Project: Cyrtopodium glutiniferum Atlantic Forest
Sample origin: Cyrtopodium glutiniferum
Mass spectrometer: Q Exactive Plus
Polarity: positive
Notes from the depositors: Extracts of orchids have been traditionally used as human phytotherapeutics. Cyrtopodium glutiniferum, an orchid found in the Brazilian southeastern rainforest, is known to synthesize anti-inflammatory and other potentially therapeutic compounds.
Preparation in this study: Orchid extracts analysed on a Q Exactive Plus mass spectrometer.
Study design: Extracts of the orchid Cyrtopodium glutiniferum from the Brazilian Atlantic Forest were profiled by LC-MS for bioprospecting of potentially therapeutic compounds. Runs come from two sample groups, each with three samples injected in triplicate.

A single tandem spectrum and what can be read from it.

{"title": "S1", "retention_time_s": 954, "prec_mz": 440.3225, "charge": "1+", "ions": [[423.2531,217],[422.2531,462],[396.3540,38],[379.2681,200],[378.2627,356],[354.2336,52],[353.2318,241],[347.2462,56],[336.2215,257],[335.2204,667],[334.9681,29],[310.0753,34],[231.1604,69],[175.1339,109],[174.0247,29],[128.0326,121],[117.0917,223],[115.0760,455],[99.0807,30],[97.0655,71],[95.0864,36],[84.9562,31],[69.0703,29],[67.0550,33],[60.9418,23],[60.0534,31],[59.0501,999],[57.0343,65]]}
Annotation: Fragments with one fitting formula: 117.0917 C6H13O2+, 115.0760 C6H11O2+, 97.0655 C6H9O+.
